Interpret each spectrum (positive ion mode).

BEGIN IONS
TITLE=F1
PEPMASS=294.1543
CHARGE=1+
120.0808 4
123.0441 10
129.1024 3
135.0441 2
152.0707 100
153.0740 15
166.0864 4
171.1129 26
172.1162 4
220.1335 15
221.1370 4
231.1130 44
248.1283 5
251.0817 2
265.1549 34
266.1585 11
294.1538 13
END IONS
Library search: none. Formula: undetermined. By mass alone: 171.1129 C8H15N2O2+, 152.0707 C8H10NO2+. tR 1.7 min.

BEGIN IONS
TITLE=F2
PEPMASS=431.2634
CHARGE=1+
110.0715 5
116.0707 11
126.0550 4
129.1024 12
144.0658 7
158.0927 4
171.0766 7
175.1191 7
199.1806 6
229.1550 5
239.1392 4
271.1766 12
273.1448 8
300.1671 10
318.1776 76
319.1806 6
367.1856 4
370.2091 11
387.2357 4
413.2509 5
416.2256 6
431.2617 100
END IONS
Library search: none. Formula: undetermined. By mass alone: 171.0766 C7H11N2O3+, 158.0927 C6H12N3O2+, 144.0658 C6H10NO3+, 126.0550 C6H8NO2+, 116.0707 C5H10NO2+, 110.0715 C5H8N3+. tR 1.7 min.

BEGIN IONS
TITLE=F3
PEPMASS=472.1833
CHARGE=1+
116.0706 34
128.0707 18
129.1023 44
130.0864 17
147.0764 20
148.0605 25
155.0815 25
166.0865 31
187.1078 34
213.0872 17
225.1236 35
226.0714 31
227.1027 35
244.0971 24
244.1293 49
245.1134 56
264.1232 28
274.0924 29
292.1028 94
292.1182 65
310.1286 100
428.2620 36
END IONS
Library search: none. Candidate ion formulas, none certain: C22H26N5O7+, score 0.16. By mass alone: 155.0815 C7H11N2O2+, 148.0605 C5H10NO4+, 147.0764 C5H11N2O3+, 130.0864 C6H12NO2+, 128.0707 C6H10NO2+, 116.0706 C5H10NO2+. tR 0.6 min.

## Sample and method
Sample origin: Streptomyces sp. OK885
Mass spectrometer: Q Exactive
Preparation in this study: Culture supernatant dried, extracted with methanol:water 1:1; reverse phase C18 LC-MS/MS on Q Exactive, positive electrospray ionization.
Sample metadata: material: culture supernatant; extract: methanol-water (1:1); medium: R2A; strain: Streptomyces sp. OK885; method: C18 reverse phase, positive mode, Q Exactive
Dataset: Populus trees 153 microbial isolates
Tags: Populus tree, Plant-microbiome
